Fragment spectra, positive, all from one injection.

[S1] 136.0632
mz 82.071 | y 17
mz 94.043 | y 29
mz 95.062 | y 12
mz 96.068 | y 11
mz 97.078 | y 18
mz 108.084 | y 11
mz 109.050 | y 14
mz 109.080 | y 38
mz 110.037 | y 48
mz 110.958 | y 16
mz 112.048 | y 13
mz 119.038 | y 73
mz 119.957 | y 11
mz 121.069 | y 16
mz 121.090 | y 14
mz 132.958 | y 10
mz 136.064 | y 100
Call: Ion formula C5H6N5+; adduct and structure open. This scan alone may not settle the call. Much of the strong signal is not assigned to this ion. RT 5.8 min.

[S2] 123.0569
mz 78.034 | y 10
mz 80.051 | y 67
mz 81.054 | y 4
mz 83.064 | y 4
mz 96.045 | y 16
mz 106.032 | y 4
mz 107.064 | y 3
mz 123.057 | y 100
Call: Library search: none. Formula: undetermined. Precursor loses HNCO to 80.051. By mass alone: 80.051 C5H6N+. RT 5.8 min.

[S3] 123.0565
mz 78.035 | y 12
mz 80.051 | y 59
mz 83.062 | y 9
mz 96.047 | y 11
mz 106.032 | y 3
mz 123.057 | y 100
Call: [M+H]+ of C6H6N2O, probably Nicotinamide, NC(=O)c1cccnc1. Class: Pyridines and derivatives. RT 5.9 min.
Structure candidates for C6H6N2O [M+H]+, most likely first: Nicotinamide, NC(=O)c1cccnc1 (88%); none of these (12%)
Peak formulas, by exact mass: 78.035 C5H4N+ (loss of CH3NO); 80.051 C5H6N+ (loss of HNCO); 123.057 precursor

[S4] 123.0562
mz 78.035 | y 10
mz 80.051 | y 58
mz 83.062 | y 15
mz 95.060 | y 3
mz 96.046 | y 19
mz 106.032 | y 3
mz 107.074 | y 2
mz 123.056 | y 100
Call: [M+H]+ of C6H6N2O, probably Nicotinamide, NC(=O)c1cccnc1. Class: Pyridines and derivatives. RT 5.9 min.
Structure candidates for C6H6N2O [M+H]+, most likely first: Nicotinamide, NC(=O)c1cccnc1 (88%); none of these (12%)
Peak formulas, by exact mass: 78.035 C5H4N+ (loss of CH3NO); 80.051 C5H6N+ (loss of HNCO); 95.060 C5H7N2+ (loss of CO); 96.046 C5H6NO+ (loss of HCN); 123.056 precursor

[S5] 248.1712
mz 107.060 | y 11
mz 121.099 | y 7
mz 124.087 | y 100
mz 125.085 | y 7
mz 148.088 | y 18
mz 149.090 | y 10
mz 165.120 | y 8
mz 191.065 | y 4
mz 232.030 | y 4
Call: Ion formula probably C12H19N6+. The selected precursor is its M+1 isotope peak. RT 5.9 min.

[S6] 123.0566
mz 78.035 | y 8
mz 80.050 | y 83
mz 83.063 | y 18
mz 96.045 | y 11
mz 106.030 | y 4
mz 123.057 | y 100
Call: [M+H]+ of C6H6N2O, probably Nicotinamide, NC(=O)c1cccnc1. Class: Pyridines and derivatives. RT 5.9 min.
Structure candidates for C6H6N2O [M+H]+, most likely first: Nicotinamide, NC(=O)c1cccnc1 (88%); none of these (12%)
Peak formulas, by exact mass: 78.035 C5H4N+ (loss of CH3NO); 80.050 C5H6N+ (loss of HNCO); 96.045 C5H6NO+ (loss of HCN); 106.030 C6H4NO+ (loss of NH3); 123.057 precursor

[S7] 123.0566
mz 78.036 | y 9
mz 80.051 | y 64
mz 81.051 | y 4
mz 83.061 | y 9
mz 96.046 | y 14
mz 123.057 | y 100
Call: [M+H]+ of C6H6N2O, probably Nicotinamide, NC(=O)c1cccnc1. Class: Pyridines and derivatives. RT 5.9 min.
Structure candidates for C6H6N2O [M+H]+, most likely first: Nicotinamide, NC(=O)c1cccnc1 (88%); none of these (12%)
Peak formulas, by exact mass: 78.036 C5H4N+ (loss of CH3NO); 80.051 C5H6N+ (loss of HNCO); 96.046 C5H6NO+ (loss of HCN); 123.057 precursor

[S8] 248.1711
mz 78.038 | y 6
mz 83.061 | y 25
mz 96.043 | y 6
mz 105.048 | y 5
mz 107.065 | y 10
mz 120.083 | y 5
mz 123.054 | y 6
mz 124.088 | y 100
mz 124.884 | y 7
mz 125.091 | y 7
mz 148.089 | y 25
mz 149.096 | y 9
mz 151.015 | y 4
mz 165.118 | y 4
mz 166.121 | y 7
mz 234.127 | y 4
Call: Ion formula probably C12H19N6+. The selected precursor is its M+1 isotope peak. RT 5.9 min.

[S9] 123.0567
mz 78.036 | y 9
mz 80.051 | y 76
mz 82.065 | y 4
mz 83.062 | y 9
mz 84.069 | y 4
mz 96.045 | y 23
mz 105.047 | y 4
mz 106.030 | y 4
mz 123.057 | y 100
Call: [M+H]+ of C6H6N2O, probably Nicotinamide, NC(=O)c1cccnc1. Class: Pyridines and derivatives. RT 5.9 min.
Structure candidates for C6H6N2O [M+H]+, most likely first: Nicotinamide, NC(=O)c1cccnc1 (89%); none of these (11%)
Peak formulas, by exact mass: 78.036 C5H4N+ (loss of CH3NO); 80.051 C5H6N+ (loss of HNCO); 96.045 C5H6NO+ (loss of HCN); 105.047 C6H5N2+ (loss of H2O); 106.030 C6H4NO+ (loss of NH3); 123.057 precursor

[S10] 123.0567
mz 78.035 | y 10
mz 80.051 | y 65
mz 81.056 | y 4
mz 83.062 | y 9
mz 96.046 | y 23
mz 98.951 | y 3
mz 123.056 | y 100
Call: [M+H]+ of C6H6N2O, probably Nicotinamide, NC(=O)c1cccnc1. Class: Pyridines and derivatives. RT 6.0 min.
Structure candidates for C6H6N2O [M+H]+, most likely first: Nicotinamide, NC(=O)c1cccnc1 (88%); none of these (12%)
Peak formulas, by exact mass: 78.035 C5H4N+ (loss of CH3NO); 80.051 C5H6N+ (loss of HNCO); 96.046 C5H6NO+ (loss of HCN); 123.056 precursor

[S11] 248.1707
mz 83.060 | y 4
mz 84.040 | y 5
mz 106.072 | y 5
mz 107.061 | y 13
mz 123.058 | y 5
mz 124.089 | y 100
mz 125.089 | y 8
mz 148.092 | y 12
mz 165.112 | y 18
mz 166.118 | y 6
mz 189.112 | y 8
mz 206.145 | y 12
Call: Ion formula probably C12H19N6+. The selected precursor is its M+1 isotope peak. RT 6.0 min.

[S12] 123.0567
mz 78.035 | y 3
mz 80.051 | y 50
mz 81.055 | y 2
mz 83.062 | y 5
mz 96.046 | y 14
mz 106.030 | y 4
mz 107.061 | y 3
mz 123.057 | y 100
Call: [M+H]+ of C6H6N2O, probably Nicotinamide, NC(=O)c1cccnc1. Class: Pyridines and derivatives. This scan alone may not settle the call. RT 6.0 min.
Structure candidates for C6H6N2O [M+H]+, most likely first: Nicotinamide, NC(=O)c1cccnc1 (81%); none of these (19%)
Peak formulas, by exact mass: 78.035 C5H4N+ (loss of CH3NO); 80.051 C5H6N+ (loss of HNCO); 96.046 C5H6NO+ (loss of HCN); 106.030 C6H4NO+ (loss of NH3); 123.057 precursor

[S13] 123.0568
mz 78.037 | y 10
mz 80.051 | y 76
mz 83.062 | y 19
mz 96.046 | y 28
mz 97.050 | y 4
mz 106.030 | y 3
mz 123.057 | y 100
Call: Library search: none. Formula: undetermined. Precursor loses HCN to 96.046, HNCO to 80.051. By mass alone: 83.062 C4H7N2+, 80.051 C5H6N+. RT 6.0 min.

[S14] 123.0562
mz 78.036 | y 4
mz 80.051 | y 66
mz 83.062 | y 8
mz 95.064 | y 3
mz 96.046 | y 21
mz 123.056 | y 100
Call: [M+H]+ of C6H6N2O, probably Nicotinamide, NC(=O)c1cccnc1. Class: Pyridines and derivatives. RT 6.0 min.
Structure candidates for C6H6N2O [M+H]+, most likely first: Nicotinamide, NC(=O)c1cccnc1 (88%); none of these (12%)
Peak formulas, by exact mass: 80.051 C5H6N+ (loss of HNCO); 96.046 C5H6NO+ (loss of HCN); 123.056 precursor

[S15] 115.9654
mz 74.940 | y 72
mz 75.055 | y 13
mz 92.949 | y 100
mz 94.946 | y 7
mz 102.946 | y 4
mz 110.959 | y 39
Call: Likely inorganic or metal-containing ion. RT 6.0 min.

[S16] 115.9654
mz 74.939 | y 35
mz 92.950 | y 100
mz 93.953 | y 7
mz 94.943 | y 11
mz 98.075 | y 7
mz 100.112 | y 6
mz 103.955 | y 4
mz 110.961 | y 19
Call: Likely inorganic or metal-containing ion. RT 6.0 min.

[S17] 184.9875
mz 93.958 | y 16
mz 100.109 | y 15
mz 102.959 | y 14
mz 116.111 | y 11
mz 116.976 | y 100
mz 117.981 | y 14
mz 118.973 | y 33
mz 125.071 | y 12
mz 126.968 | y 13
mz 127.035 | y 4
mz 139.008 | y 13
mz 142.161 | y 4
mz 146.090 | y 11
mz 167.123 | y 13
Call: Likely inorganic or metal-containing ion. RT 6.0 min.

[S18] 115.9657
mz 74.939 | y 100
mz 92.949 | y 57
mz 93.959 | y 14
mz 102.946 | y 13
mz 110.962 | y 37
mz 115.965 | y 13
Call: Probably not a sample metabolite as such: nickel adduct ion, NiC2H4NO+. RT 6.1 min.

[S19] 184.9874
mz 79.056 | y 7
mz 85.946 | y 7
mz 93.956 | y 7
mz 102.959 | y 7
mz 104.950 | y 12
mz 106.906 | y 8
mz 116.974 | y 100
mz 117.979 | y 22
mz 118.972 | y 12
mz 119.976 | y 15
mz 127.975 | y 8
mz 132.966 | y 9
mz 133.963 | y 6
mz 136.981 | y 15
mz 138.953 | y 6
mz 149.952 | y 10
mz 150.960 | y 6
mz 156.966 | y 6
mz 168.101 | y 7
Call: Likely inorganic or metal-containing ion. This scan alone may not settle the call. RT 6.1 min.

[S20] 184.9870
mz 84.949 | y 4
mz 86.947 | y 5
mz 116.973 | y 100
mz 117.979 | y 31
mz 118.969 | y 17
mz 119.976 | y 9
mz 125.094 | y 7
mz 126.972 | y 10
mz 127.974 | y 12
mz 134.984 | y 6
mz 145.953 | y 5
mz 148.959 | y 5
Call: Likely inorganic or metal-containing ion. RT 6.1 min.

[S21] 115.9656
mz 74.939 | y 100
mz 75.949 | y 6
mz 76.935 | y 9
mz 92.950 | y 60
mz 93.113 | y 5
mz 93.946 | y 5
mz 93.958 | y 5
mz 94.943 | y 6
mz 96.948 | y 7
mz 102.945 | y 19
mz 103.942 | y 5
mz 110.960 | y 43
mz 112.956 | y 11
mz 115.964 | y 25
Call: Likely inorganic or metal-containing ion. RT 6.1 min.

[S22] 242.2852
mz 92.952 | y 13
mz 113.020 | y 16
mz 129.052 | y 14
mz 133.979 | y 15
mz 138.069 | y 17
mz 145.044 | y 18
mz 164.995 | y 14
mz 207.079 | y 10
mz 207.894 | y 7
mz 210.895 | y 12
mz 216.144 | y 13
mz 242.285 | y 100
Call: Ion formula probably C16H36N+. This scan alone may not settle the call. Much of the strong signal is not assigned to this ion. RT 6.1 min.

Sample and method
Organism: Mus musculus
Instrument: maXis
This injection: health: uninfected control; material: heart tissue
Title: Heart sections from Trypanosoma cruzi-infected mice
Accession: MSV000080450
